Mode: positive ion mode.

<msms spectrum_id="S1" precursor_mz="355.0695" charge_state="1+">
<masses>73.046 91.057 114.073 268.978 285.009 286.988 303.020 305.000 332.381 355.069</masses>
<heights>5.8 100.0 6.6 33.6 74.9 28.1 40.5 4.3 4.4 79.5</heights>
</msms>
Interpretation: Reads as siloxane background ion. A better scan would help confirm this. Confidence 0.93. Observed at 4 s.

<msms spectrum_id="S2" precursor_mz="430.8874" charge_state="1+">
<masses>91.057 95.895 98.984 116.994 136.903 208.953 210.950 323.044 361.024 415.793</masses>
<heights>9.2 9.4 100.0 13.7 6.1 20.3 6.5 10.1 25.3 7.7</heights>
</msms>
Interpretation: Reads as inorganic or metal-containing ion. Confidence 0.80. Observed at 11 s.

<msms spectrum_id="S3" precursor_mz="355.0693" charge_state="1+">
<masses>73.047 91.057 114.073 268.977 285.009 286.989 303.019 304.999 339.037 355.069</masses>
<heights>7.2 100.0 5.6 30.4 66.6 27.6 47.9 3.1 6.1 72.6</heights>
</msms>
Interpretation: Reads as siloxane background ion. A better scan would help confirm this. Confidence 0.93. Observed at 29 s.

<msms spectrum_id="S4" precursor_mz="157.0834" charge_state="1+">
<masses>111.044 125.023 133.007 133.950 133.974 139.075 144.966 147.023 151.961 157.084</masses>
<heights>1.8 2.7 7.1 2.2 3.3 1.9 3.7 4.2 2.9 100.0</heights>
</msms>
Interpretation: By mass alone: 111.044 C6H7O2+. Observed at 48 s.

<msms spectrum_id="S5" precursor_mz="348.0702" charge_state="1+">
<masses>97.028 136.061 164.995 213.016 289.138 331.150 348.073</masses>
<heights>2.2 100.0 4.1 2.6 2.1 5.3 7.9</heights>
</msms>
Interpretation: Likely adenosine 5'-monophosphate, Nc1ncnc2c1ncn2C1OC(COP(=O)(O)O)C(O)C1O (C10H14N5O7P, [M+H]+). Class: Purine nucleotides. Confidence 0.78. Observed at 51 s.
Chance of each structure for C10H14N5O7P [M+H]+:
- adenosine 5'-monophosphate, Nc1ncnc2c1ncn2C1OC(COP(=O)(O)O)C(O)C1O: 78%
- 2'-Adenylic acid, Nc1ncnc2c1ncn2C1OC(CO)C(O)C1OP(=O)(O)O: 5%
- 3'-AMP, Nc1ncnc2c1ncn2C1OC(CO)C(OP(=O)(O)O)C1O: 4%
- 7-(5-O-phosphono-ribofuranosyl)-7H-purin-2-amine, N=c1nc2ncn(C3OC(COP(=O)(O)O)C(O)C3O)c2c[nH]1: 3%
- other: 10%
Annotated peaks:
- 348.073 C10H15N5O7P+ (precursor)
- 136.061 C5H6N5+ protonated adenine

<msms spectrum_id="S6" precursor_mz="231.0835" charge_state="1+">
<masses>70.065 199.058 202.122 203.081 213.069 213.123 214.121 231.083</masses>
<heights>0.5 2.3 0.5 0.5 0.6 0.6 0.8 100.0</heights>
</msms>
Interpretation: Losses from the precursor: CH4O to 199.058. By mass alone: 70.065 C4H8N+. Commonly read as 70.065 (proline immonium), though other structures fit. Observed at 55 s.

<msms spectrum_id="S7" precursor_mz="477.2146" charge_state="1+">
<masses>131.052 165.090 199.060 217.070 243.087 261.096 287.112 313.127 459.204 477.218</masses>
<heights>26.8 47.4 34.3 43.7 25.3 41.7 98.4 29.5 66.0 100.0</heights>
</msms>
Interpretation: Losses from the precursor: H2O to 459.204. Formula candidates: C22H37O9S+ 0.20. Observed at 56 s.

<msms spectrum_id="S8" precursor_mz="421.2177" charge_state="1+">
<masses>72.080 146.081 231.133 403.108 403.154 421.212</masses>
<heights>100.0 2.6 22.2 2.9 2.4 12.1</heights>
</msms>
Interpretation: By mass alone: 72.080 C4H10N+. Formula candidates: C18H33N2O9+ 0.43. Observed at 62 s.

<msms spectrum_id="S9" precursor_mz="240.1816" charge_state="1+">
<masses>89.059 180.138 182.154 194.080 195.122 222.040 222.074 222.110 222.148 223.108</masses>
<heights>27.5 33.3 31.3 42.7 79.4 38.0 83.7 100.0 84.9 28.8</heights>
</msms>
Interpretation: No annotation. Observed at 71 s.

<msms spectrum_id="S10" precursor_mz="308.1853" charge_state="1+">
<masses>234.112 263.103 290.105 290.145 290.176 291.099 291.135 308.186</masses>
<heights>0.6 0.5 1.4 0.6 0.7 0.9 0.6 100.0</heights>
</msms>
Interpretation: Ion formula probably C17H26NO4+. Observed at 72 s.

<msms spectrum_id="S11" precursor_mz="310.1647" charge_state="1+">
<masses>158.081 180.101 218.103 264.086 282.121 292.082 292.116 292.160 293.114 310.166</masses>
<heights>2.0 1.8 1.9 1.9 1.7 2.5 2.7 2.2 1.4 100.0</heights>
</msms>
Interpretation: Ion formula probably C16H24NO5+. Another ion of the same compound would help confirm this. Observed at 74 s.

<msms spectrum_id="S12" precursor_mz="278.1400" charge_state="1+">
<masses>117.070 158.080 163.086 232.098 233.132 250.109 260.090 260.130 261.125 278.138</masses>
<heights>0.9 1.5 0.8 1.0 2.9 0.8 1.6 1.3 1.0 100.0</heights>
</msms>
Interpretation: Ion formula probably C15H20NO4+. Observed at 74 s.

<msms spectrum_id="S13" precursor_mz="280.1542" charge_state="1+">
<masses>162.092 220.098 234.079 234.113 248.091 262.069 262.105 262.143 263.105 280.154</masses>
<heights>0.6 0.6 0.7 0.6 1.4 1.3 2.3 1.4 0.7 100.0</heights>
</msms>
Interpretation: Ion formula probably C15H22NO4+. Another ion of the same compound would help confirm this. Observed at 79 s.

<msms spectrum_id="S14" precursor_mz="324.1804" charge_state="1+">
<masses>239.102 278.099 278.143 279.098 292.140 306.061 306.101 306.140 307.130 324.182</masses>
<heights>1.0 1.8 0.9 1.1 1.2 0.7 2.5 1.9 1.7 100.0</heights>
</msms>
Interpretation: No annotation. Observed at 79 s.

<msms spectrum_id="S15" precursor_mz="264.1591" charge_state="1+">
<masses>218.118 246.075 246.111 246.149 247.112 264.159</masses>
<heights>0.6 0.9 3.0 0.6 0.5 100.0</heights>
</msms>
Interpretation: Likely formula C15H21NO3 ([M+H]+, ion C15H22NO3+). Observed at 82 s.

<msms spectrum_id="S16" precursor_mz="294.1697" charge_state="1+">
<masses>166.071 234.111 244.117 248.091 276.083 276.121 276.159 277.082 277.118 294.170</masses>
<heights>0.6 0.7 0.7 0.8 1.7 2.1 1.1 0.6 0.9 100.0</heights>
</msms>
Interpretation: Reads as metal adduct ion. A better scan would help confirm this. Confidence 0.70. Observed at 87 s.

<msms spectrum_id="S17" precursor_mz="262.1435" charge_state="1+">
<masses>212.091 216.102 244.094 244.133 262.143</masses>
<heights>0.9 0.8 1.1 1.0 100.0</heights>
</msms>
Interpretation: Likely formula C15H19NO3 ([M+H]+, ion C15H20NO3+). Observed at 91 s.

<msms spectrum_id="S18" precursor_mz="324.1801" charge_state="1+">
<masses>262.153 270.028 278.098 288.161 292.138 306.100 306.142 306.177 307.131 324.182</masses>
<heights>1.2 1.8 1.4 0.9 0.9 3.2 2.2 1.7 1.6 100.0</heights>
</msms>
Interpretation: Unassigned. Observed at 102 s.

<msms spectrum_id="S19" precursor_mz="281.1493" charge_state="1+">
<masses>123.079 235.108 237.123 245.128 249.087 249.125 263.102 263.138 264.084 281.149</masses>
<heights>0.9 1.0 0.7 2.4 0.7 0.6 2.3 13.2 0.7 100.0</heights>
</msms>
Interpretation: Ion formula probably C14H21N2O4+. Another ion of the same compound would help confirm this. Confidence 0.69. Observed at 103 s.
Annotated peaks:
- 281.149 C14H21N2O4+ (precursor)
- 263.138 C14H19N2O3+
- 245.128 C14H17N2O2+
- 237.123 C12H17N2O3+

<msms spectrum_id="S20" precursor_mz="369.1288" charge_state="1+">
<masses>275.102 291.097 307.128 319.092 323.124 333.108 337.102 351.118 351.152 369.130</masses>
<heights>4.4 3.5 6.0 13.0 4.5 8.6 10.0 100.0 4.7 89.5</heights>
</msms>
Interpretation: Likely formula C16H20N2O8 ([M+H]+, ion C16H21N2O8+). Class: Carboxylic acids and derivatives. Confidence 0.86. Observed at 110 s.
Annotated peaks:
- 369.130 C16H21N2O8+ (precursor)
- 351.118 C16H19N2O7+
- 337.102 C15H17N2O7+
- 333.108 C16H17N2O6+
- 319.092 C15H15N2O6+
- 307.128 C15H19N2O5+
- 275.102 C14H15N2O4+

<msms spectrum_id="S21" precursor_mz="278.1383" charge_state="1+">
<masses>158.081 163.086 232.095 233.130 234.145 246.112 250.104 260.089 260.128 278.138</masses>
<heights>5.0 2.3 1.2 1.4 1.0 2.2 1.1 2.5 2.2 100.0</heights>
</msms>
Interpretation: Ion formula probably C15H20NO4+. A better scan would help confirm this. Observed at 113 s.

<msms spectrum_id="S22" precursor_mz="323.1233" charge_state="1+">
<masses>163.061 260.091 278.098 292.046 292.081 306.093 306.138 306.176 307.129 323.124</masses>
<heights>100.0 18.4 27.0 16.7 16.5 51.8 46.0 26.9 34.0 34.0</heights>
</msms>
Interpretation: The ion is C15H19N2O6+. A better scan would help confirm this. Observed at 114 s.

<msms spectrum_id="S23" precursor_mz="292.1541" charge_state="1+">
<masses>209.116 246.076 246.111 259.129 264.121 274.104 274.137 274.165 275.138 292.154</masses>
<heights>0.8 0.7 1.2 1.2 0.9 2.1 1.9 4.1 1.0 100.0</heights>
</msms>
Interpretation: Ion formula probably C16H22NO4+. This spectrum alone may not be enough to confirm it. Observed at 116 s.

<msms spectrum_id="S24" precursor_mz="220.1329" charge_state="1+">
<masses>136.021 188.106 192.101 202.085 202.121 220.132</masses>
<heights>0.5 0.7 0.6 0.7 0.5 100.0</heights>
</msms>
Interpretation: Likely formula C13H17NO2 ([M+H]+, ion C13H18NO2+). Observed at 120 s.

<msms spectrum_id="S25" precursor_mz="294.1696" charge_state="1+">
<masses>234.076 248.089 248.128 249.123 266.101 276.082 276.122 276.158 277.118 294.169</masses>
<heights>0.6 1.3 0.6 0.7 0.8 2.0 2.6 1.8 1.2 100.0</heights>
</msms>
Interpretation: Reads as metal adduct ion. A better scan would help confirm this. Confidence 0.70. Observed at 121 s.

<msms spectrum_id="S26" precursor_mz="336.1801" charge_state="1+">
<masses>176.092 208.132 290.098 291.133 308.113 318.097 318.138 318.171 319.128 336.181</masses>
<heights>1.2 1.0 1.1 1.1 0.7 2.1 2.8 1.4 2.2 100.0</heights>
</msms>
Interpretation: Ion formula probably C18H26NO5+. This spectrum alone may not be enough to confirm it. Observed at 121 s.

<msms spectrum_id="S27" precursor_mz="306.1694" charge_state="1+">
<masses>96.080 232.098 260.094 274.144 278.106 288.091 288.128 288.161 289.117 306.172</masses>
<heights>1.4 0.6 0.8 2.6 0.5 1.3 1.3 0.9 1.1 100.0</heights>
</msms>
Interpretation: Losses from the precursor: CH4O to 274.144. By mass alone: 96.080 C6H10N+. Observed at 124 s.

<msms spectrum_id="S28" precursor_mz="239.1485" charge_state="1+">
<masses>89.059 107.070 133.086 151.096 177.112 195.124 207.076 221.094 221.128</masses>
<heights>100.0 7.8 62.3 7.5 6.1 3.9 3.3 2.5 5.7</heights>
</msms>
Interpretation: Likely pentaethylene glycol, OCCOCCOCCOCCOCCO (C10H22O6, [M+H]+). Confidence 0.89. Observed at 127 s.
Chance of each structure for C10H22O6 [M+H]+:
- pentaethylene glycol, OCCOCCOCCOCCOCCO: 89%
- other: 11%
Annotated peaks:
- 177.112 C8H17O4+ from *CCOCCOCCOCCO
- 151.096 C6H15O4+ from *OCCOCCOCCO
- 133.086 C6H13O3+ from *CCOCCOCCO
- 107.070 C4H11O3+ from *OCCOCCO
- 89.059 C4H9O2+ from *CCOCCO

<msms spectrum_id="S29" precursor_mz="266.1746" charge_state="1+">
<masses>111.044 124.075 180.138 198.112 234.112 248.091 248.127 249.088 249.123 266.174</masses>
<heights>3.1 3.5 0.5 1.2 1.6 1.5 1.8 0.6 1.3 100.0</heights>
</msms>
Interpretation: Ion formula probably C15H24NO3+. This spectrum alone may not be enough to confirm it. Confidence 0.69. Observed at 134 s.
Annotated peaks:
- 266.174 C15H24NO3+ (precursor)
- 198.112 C10H16NO3+
- 180.138 C11H18NO+
- 124.075 C7H10NO+
- 111.044 C6H7O2+

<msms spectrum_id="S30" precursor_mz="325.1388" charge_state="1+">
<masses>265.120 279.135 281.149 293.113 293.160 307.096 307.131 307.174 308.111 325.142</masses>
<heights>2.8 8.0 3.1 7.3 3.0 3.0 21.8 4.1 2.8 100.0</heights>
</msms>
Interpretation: Losses from the precursor: NH3 to 308.111, CH4O to 293.113, CO2 to 281.149. Observed at 135 s.

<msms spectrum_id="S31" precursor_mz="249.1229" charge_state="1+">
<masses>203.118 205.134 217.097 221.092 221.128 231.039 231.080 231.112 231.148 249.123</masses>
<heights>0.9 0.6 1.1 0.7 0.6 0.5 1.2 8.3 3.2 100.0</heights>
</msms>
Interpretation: Likely formula C13H16N2O3 ([M+H]+, ion C13H17N2O3+). Confidence 0.72. Observed at 137 s.
Annotated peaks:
- 249.123 C13H17N2O3+ (precursor)
- 231.112 C13H15N2O2+
- 221.128 C12H17N2O2+
- 221.092 C11H13N2O3+
- 217.097 C12H13N2O2+
- 205.134 C12H17N2O+
- 203.118 C12H15N2O+

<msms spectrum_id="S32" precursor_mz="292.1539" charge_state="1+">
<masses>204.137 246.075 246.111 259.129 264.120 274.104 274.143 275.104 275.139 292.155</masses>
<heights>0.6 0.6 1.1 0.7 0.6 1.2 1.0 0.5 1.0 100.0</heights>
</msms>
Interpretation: The ion is C16H22NO4+. A better scan would help confirm this. Observed at 138 s.

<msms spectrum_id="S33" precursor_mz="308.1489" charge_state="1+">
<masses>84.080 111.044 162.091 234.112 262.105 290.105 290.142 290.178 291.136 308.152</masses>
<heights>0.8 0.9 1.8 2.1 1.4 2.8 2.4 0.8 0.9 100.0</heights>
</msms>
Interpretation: Losses from the precursor: C6H10O4 to 162.091. By mass alone: 111.044 C6H7O2+, 84.080 C5H10N+. Commonly read as 84.080 (lysine or pipecolate immonium), though other structures fit. Observed at 142 s.

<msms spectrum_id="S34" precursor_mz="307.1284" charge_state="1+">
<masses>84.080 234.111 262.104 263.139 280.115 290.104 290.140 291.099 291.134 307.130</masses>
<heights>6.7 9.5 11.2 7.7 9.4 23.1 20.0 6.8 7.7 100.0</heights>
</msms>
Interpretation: Losses from the precursor: CO2 to 263.139. By mass alone: 84.080 C5H10N+. Commonly read as 84.080 (lysine or pipecolate immonium), though other structures fit. Observed at 143 s.

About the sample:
MS platform: Q Exactive
Run type: standard
Title: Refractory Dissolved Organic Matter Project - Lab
